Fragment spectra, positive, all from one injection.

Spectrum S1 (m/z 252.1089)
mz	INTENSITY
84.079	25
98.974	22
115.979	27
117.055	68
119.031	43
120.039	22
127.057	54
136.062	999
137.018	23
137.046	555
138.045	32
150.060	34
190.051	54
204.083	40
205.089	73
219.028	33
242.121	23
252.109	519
Likely formula C10H13N5O3 ([M+H]+, ion C10H14N5O3+). A better scan would help confirm this. Confidence 0.84. Elutes at 0.8 min.
Ranked candidates for C10H13N5O3 [M+H]+: Oxetanocin A, Nc1ncnc2c1ncn2C1OC(CO)C1CO: 6% | cordycepin, Nc1ncnc2c1ncn2C1OC(CO)CC1O: 4% | something else: 90%
Assigned peaks: 252.109: C10H14N5O3+ (precursor) | 137.046: C5H5N4O+ | 136.062: C5H6N5+ | 117.055: C5H9O3+

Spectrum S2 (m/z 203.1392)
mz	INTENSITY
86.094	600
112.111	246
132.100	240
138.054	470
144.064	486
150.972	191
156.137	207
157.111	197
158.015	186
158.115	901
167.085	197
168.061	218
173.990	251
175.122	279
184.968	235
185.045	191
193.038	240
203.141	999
Not annotated. Elutes at 0.8 min.

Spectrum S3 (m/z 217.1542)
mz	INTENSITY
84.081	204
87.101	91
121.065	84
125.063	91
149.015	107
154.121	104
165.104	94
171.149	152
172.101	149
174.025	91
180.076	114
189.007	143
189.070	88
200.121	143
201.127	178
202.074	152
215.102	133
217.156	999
The ion is C10H21N2O3+. A better scan would help confirm this. Elutes at 0.8 min.

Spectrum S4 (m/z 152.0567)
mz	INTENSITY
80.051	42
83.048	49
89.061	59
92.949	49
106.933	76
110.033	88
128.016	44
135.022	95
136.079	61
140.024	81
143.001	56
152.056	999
Tentative composition C5H6N5O+. A better scan would help confirm this. Elutes at 0.8 min.

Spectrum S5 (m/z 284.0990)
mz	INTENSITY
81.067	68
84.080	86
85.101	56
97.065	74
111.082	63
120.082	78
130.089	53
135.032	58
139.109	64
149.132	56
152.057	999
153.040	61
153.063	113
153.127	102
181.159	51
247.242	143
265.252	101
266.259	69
Likely formula C10H13N5O5 ([M+H]+, ion C10H14N5O5+). Confidence 0.72. Elutes at 0.7 min.
Assigned peaks: 153.040: C5H5N4O2+ | 152.057: C5H6N5O+ | 97.065: C6H9O+ | 84.080: C5H10N+

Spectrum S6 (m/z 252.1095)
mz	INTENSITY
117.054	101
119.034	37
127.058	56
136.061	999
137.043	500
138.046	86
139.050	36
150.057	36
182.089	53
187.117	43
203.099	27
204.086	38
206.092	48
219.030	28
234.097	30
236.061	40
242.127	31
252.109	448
Likely formula C10H13N5O3 ([M+H]+, ion C10H14N5O3+). A better scan would help confirm this. Confidence 0.93. Elutes at 0.8 min.
Ranked candidates for C10H13N5O3 [M+H]+: cordycepin, Nc1ncnc2c1ncn2C1OC(CO)CC1O: 15% | Deoxyadenosine, Nc1ncnc2c1ncn2C1CC(O)C(CO)O1: 10% | Oxetanocin A, Nc1ncnc2c1ncn2C1OC(CO)C1CO: 5% | 5'-deoxyadenosine, CC1OC(n2cnc3c(N)ncnc32)C(O)C1O: 3% | something else: 67%
Assigned peaks: 252.109: C10H14N5O3+ (precursor) | 136.061: C5H6N5+ | 117.054: C5H9O3+

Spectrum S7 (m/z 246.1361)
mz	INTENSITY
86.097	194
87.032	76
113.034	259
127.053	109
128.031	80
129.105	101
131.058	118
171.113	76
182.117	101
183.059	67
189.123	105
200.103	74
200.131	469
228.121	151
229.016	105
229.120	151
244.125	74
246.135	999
Precursor loses CH2O2 to 200.131. Low-mass fragments fit 86.097 C5H12N+. Elutes at 0.7 min.

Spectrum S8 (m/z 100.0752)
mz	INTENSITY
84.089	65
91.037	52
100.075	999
Tentative composition C5H10NO+. Possibly formed in the source. Elutes at 0.7 min.

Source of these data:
Sample origin: Mus musculus
MS platform: maXis
Extract: ethanol-water (9:1)
Antibiotics: none
Time: 2-3 months
Strain: FVB
Material: feces
Treatment: normal chow diet
Method: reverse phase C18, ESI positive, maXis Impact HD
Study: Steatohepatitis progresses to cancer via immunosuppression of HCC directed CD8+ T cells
